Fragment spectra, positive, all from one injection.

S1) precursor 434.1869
127.088, 13 <C6H11N2O+>
159.055, 8 <C9H7N2O+>
169.096, 64 <C8H13N2O2+>
201.069, 53
235.059, 14
240.172, 15
257.198, 13
272.137, 16
304.109, 8
323.155, 19
374.161, 9
392.176, 20 <C15H30N5O3S2+ (C2H2O lost)>
416.175, 10 <C17H30N5O3S2+ (H2O lost)>
434.187, 100 <C17H32N5O4S2+ precursor>
Result: Likely formula C17H31N5O4S2 ([M+H]+, ion C17H32N5O4S2+). Retention 0.5 min.

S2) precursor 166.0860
95.061, 5
103.053, 55 <C8H7+ (CH5NO2 lost)>
104.058, 12
106.063, 5
107.048, 4
109.078, 5
112.092, 3
118.062, 3
120.080, 100 <C8H10N+ (CH2O2 lost)>
121.051, 3
121.073, 6
125.065, 4
148.035, 4
153.065, 4
Result: Likely formula C9H11NO2 ([M+H]+, ion C9H12NO2+). This scan alone may not settle the call. Retention 0.5 min.
Ranked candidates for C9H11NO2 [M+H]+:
- Phenylalanine, NC(Cc1ccccc1)C(=O)O: 11%
- not listed: 89%

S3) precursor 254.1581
95.056, 7
98.061, 11 <C5H8NO+>
100.075, 5 <C5H10NO+>
120.079, 5
124.087, 15 <C6H10N3+>
125.071, 10 <C6H9N2O+>
130.065, 21 <C9H8N+>
152.106, 6 <C9H14NO+>
167.116, 20
169.133, 17 <C9H17N2O+ (C2H3N3O lost)>
194.133, 7
195.112, 100 <C10H15N2O2+ (CH5N3 lost)>
196.111, 12
197.128, 23 <C10H17N2O2+ (CH3N3 lost)>
Result: Tentative composition C11H20N5O2+. This scan alone may not settle the call. Retention 0.5 min.
Ranked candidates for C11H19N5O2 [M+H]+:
- Verpacamide A, NC(N)=NCCCC1NC(=O)C2CCCN2C1=O: 39%
- not listed: 61%

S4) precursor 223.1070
121.079, 3
122.059, 6 <C7H8NO+>
135.091, 3
149.071, 9 <C8H9N2O+ (C3H6O2 lost)>
149.108, 4
163.088, 16
164.093, 21
165.093, 4
177.102, 100 <C10H13N2O+ (CH2O2 lost)>
178.106, 12
179.116, 3
205.096, 44 <C11H13N2O2+ (H2O lost)>
206.097, 6
223.107, 28 <C11H15N2O3+ precursor>
Result: Likely formula C11H14N2O3 ([M+H]+, ion C11H15N2O3+). Retention 0.5 min.

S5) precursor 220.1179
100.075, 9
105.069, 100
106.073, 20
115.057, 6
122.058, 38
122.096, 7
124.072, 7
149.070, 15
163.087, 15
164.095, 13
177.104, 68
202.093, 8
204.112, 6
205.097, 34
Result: Tentative composition C9H18NO5+. This scan alone may not settle the call. Retention 0.6 min.

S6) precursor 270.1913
98.057, 14
113.106, 11 <C6H13N2+>
114.093, 8
136.058, 20
156.139, 9 <C9H18NO+>
173.160, 10
177.101, 8 <C10H13N2O+ (C2H11N3O lost)>
183.148, 41 <C10H19N2O+ (C2H5N3O lost)>
184.154, 9
195.119, 8
211.145, 100 <C11H19N2O2+ (CH5N3 lost)>
227.130, 13
253.148, 8
270.191, 11 <C12H24N5O2+ precursor>
Result: Likely formula C12H23N5O2 ([M+H]+, ion C12H24N5O2+). This scan alone may not settle the call. Retention 0.7 min.
Ranked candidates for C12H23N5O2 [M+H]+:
- cyclo(L-Leu-Arg), CC(C)CC1NC(=O)C(CCCNC(=N)N)NC1=O: 33%
- CCC(C)C1NC(=O)C(CCCNC(=N)N)NC1=O (in silico): 6%
- not listed: 61%

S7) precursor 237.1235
120.080, 19 <C8H10N+>
149.074, 14
150.053, 12
161.103, 10
162.114, 11
165.062, 24
177.065, 14 <C9H9N2O2+ (C3H8O lost)>
178.109, 12
191.117, 43 <C11H15N2O+ (CH2O2 lost)>
192.118, 13
207.115, 61
219.113, 100 <C12H15N2O2+ (H2O lost)>
220.112, 28
237.124, 52 <C12H17N2O3+ precursor>
Result: Tentative composition C12H17N2O3+. Retention 0.9 min.

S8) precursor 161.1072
100.072, 5
115.053, 17 <C9H7+ (CH6N2 lost)>
116.049, 33 <C8H6N+ (C2H7N lost)>
117.069, 19 <C9H9+ (CH4N2 lost)>
118.071, 5
122.083, 4
127.050, 3
134.061, 4
142.061, 7
143.070, 41
144.079, 100 <C10H10N+ (NH3 lost)>
145.085, 11
155.068, 7
156.063, 4
Result: Likely Tryptamine, NCCc1c[nH]c2ccccc12 (C10H12N2, [M+H]+). Likely class: Indoles and derivatives. Retention 1.0 min.
Ranked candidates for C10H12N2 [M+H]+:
- Tryptamine, NCCc1c[nH]c2ccccc12: 80%
- not listed: 20%

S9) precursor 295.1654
100.074, 15
119.051, 15
119.088, 9
121.065, 11 <C8H9O+>
136.074, 100
137.070, 9 <C7H9N2O+>
138.072, 8
188.101, 8
195.083, 8
197.127, 16 <C10H17N2O2+ (C5H6O2 lost)>
219.114, 26 <C12H15N2O2+ (C3H8O2 lost)>
220.117, 8
237.127, 9
278.141, 11 <C15H20NO4+ (NH3 lost)>
Result: Tentative composition C15H23N2O4+. Likely class: Carboxylic acids and derivatives. Retention 1.7 min.

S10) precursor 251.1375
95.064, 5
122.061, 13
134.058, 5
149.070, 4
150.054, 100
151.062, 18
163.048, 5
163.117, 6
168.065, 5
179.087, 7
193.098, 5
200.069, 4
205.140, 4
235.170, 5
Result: Formula candidates: C13H19N2O3+ (score 0.40, explains 52%). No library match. Retention 1.7 min.

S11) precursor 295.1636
102.054, 2
119.047, 16
121.066, 6 <C8H9O+>
136.074, 100 <C8H10NO+>
137.078, 13
147.046, 2
148.085, 2
164.102, 2
169.099, 2
203.117, 2
211.054, 2
216.108, 2
249.152, 3
262.125, 2
Result: Tentatively H-Tyr-Ile-OH, CCC(C)C(NC(=O)C(N)Cc1ccc(O)cc1)C(=O)O or a related isomer (C15H22N2O4, [M+H]+). Likely class: Carboxylic acids and derivatives. This scan alone may not settle the call. Retention 2.1 min.
Ranked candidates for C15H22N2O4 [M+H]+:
- H-Tyr-Ile-OH, CCC(C)C(NC(=O)C(N)Cc1ccc(O)cc1)C(=O)O: 9%
- H-Tyr-Leu-OH, CC(C)CC(NC(=O)C(N)Cc1ccc(O)cc1)C(=O)O: 6%
- not listed: 85%

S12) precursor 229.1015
98.064, 3
103.055, 2
120.073, 2
125.072, 19 <C6H9N2O+>
153.069, 3
153.101, 7 <C8H13N2O+ (C2H4OS lost)>
181.002, 2
181.097, 100 <C9H13N2O2+ (CH4S lost)>
182.102, 14
Result: Tentatively cyclo(methionylpropyl), CSCCC1NC(=O)C2CCCN2C1=O or a related isomer (C10H16N2O2S, [M+H]+). Retention 2.4 min.
Ranked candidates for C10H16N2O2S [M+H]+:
- cyclo(methionylpropyl), CSCCC1NC(=O)C2CCCN2C1=O: 58%
- not listed: 42%

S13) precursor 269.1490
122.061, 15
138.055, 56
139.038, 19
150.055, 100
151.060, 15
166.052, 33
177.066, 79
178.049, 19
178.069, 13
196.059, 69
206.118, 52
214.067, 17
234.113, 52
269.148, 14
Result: Precursor loses H2O + NH3 to 234.113. Formula candidates: C13H21N2O4+ (score 0.82, explains 59%). If right, neutral C13H20N2O4, [M+H]+. If C13H21N2O4+: peaks explained: 234.113 C13H16NO3+, 206.118 C12H16NO2+, 196.059 C9H10NO4+, 150.055 C8H8NO2+, 139.038 C7H7O3+, 138.055 C7H8NO2+, 122.061 C7H8NO+. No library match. Retention 2.4 min.

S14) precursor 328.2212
129.101, 7 <C6H13N2O+>
136.073, 16
138.063, 7
152.048, 7 <C11H6N+>
153.064, 8 <C7H9N2O2+>
169.134, 10 <C9H17N2O+>
183.153, 6
184.139, 8
195.052, 16
215.138, 42 <C10H19N2O3+>
229.154, 100 <C11H21N2O3+ (C5H9NO lost)>
230.157, 8
233.037, 19
251.046, 22
Result: Likely formula C16H29N3O4 ([M+H]+, ion C16H30N3O4+). This scan alone may not settle the call. Retention 2.5 min.
Ranked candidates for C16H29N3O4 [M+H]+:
- Diprotin B, CC(C)CC(NC(=O)C1CCCN1C(=O)C(N)C(C)C)C(=O)O: 40%
- CCC(C)C(NC(=O)C1CCCN1C(=O)C(N)C(C)C)C(=O)O: 25%
- not listed: 35%

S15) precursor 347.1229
138.056, 38 <C7H8NO2+>
166.049, 32 <C8H8NO3+>
198.092, 45 <C13H12NO+>
226.086, 100 <C14H12NO2+>
227.080, 46 <C13H11N2O2+>
241.097, 77 <C14H13N2O2+>
242.100, 41 <C11H16NO5+>
255.112, 35 <C15H15N2O2+ (C2H4O4 lost)>
268.096, 36 <C16H14NO3+ (CH5NO3 lost)>
269.095, 38
283.110, 32 <C16H15N2O3+ (CH2O2 + H2O lost)>
287.100, 70 <C15H15N2O4+ (C2H4O2 lost)>
301.114, 67
347.121, 49 <C17H19N2O6+ precursor>
Result: Tentative composition C17H19N2O6+. Retention 2.9 min.

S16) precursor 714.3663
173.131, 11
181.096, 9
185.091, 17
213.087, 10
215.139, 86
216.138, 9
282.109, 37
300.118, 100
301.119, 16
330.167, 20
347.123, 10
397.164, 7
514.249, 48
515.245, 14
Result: No formula scored well. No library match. Retention 2.9 min.

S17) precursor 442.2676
107.050, 8 <C7H7O+>
112.113, 2
149.052, 2
205.134, 20 <C12H17N2O+>
206.117, 100 <C12H16NO2+>
207.120, 12
220.130, 8 <C8H18N3O4+>
223.144, 6 <C12H19N2O2+>
276.204, 9
277.189, 12 <C16H25N2O2+>
278.196, 2
294.208, 6 <C17H28NO3+>
425.244, 4 <C25H33N2O4+ (NH3 lost)>
442.269, 14 <C25H36N3O4+ precursor>
Result: Likely formula C25H35N3O4 ([M+H]+, ion C25H36N3O4+). Retention 3.0 min.
Ranked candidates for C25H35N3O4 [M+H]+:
- NCCCCN(CCCNC(=O)CCc1ccc(O)cc1)C(=O)CCc1ccc(O)cc1 (in silico): 11%
- O=C(CCc1ccc(O)cc1)NCCCCNCCCNC(=O)CCc1ccc(O)cc1 (in silico): 5%
- not listed: 84%

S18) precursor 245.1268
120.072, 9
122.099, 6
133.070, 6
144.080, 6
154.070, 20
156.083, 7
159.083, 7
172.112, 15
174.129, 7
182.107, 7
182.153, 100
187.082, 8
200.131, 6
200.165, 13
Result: The ion is C14H17N2O2+. This scan alone may not settle the call. Some main peaks are unassigned, so the spectrum may be mixed. Retention 3.0 min.

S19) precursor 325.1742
124.073, 3
136.075, 42 <C8H10NO+>
137.080, 6
138.091, 3
151.087, 2
152.062, 3
164.071, 100 <C9H10NO2+>
165.075, 11
181.099, 3
182.082, 10 <C9H12NO3+>
233.166, 3
251.174, 5 <C14H23N2O2+ (C2H2O3 lost)>
261.195, 2
307.197, 6
Result: Tentative composition C16H25N2O5+. This spectrum alone may not be enough to confirm it. Retention 3.0 min.

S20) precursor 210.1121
103.051, 3
109.045, 2
121.064, 5 <C8H9O+ (C3H7NO2 lost)>
122.098, 2
135.068, 3
136.076, 100 <C8H10NO+ (C3H6O2 lost)>
137.077, 14
150.092, 9 <C9H12NO+ (C2H4O2 lost)>
151.097, 5
152.071, 6 <C8H10NO2+ (C3H6O lost)>
166.083, 3
192.105, 3
195.087, 6
210.112, 51 <C11H16NO3+ precursor>
Result: Likely formula C11H15NO3 ([M+H]+, ion C11H16NO3+). Retention 3.2 min.
Ranked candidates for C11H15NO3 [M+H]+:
- methyl 2-[4-(dimethylamino)phenyl]-2-hydroxyacetate, COC(=O)C(O)c1ccc(N(C)C)cc1: 10%
- not listed: 90%

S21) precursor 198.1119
96.080, 31 <C6H10N+>
100.075, 6 <C5H10NO+ (C5H6O2 lost)>
106.065, 11 <C7H8N+ (C3H8O3 lost)>
110.059, 67 <C6H8NO+ (C4H8O2 lost)>
110.099, 8
120.081, 5 <C8H10N+ (C2H6O3 lost)>
121.066, 6 <C8H9O+ (C2H7NO2 lost)>
123.066, 5
124.075, 100 <C7H10NO+ (C3H6O2 lost)>
125.078, 8
138.057, 9
138.090, 76 <C8H12NO+ (C2H4O2 lost)>
139.092, 9
166.084, 6
Result: Likely formula C10H15NO3 ([M+H]+, ion C10H16NO3+). Retention 3.2 min.
Ranked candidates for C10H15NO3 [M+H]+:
- 2-Carbomethoxytropinone, COC(=O)C1C(=O)CC2CCC1N2C: 23%
- 3-acetyl-5-methoxy-1,4,5-trimethylpyrrol-2-one, COC1(C)C(C)=C(C(C)=O)C(=O)N1C: 3%
- not listed: 74%

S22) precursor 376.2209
120.081, 82 <C8H10N+>
130.070, 10
183.145, 10
206.041, 13
217.131, 21 <C13H17N2O+>
229.156, 100
230.153, 11 <C15H20NO+>
233.166, 17 <C14H21N2O+>
245.126, 10 <C14H17N2O2+>
263.137, 29 <C14H19N2O3+>
284.177, 10 <C17H22N3O+ (C3H8O3 lost)>
342.180, 23 <C19H24N3O3+ (CH6O lost)>
343.183, 12
374.210, 21
Result: Tentative composition C20H30N3O4+. Retention 3.3 min.
Ranked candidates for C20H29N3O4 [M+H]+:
- Phe-Pro-Ile, CCC(C)C(NC(=O)C1CCCN1C(=O)C(N)Cc1ccccc1)C(=O)O: 40%
- CC(C)C(NC(=O)C1CCN(C(=O)C(N)Cc2ccccc2)CC1)C(=O)O: 4%
- not listed: 56%

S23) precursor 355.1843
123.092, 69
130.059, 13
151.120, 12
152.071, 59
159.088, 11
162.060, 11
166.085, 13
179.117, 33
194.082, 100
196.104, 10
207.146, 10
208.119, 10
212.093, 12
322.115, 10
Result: Small ions: 123.092 C7H11N2+. No formula scored well. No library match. Retention 3.3 min.

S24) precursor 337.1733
124.075, 9 <C7H10NO+>
136.075, 39 <C8H10NO+>
137.079, 3
140.073, 2
148.076, 3
164.070, 100 <C9H10NO2+>
165.074, 12
182.081, 14 <C9H12NO3+>
210.117, 2
230.143, 3
257.132, 4
258.129, 7
Result: Tentative composition C17H25N2O5+. Retention 3.4 min.

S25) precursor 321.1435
146.100, 19
196.093, 22
212.105, 20 <C14H14NO+>
214.121, 20 <C14H16NO+>
215.083, 40 <C12H11N2O2+>
228.093, 19
229.095, 24 <C13H13N2O2+ (C3H8O3 lost)>
229.132, 28 <C14H17N2O+ (C2H4O4 lost)>
243.109, 99
255.109, 28
257.126, 99 <C15H17N2O2+ (CH2O2 + H2O lost)>
258.113, 71 <C15H16NO3+ (CH5NO2 lost)>
285.123, 100 <C16H17N2O3+ (2 H2O lost)>
286.125, 29
Result: Tentative composition C16H21N2O5+. This ion alone may not settle the call. Retention 3.4 min.

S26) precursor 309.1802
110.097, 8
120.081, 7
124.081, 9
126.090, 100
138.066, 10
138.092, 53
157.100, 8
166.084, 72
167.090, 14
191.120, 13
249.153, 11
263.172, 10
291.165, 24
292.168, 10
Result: Tentative composition C16H25N2O4+. Retention 3.5 min.

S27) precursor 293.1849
103.053, 6 <C8H7+>
119.081, 6 <C4H11N2O2+>
120.080, 100 <C8H10N+>
121.080, 8
124.072, 7
130.065, 8 <C9H8N+>
146.116, 7 <C7H16NO2+>
151.105, 8
167.151, 10
189.087, 9
193.131, 10
195.119, 7
251.173, 17
277.200, 6
Result: Likely formula C16H24N2O3 ([M+H]+, ion C16H25N2O3+). Retention 3.5 min.
Ranked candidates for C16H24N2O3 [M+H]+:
- CCNC(=O)C(Cc1ccccc1)NC(=O)OC(C)(C)C: 7%
- COC(=O)C(Cc1ccccc1)NC(=O)C(N)CC(C)C: 6%
- not listed: 87%

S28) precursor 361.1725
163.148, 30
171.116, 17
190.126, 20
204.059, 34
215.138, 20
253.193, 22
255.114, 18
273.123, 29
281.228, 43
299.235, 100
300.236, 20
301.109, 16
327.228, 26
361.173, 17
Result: Small ions: 163.148 C12H19+. No formula scored well. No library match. Retention 3.5 min.

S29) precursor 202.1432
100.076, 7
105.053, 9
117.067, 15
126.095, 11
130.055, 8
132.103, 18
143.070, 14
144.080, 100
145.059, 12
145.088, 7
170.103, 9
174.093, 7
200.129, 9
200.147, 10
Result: Tentative composition C10H20NO3+. Some main peaks are unassigned, so the spectrum may be mixed. Retention 3.6 min.

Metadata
Source given for the study: animalia
Instrument: maXis
Preparation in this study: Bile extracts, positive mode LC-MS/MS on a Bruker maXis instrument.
Material: bile
Method: positive mode LC-MS/MS, maXis
Data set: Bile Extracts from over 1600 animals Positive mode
Keywords: Bile Acids, Animals, Bile Salts
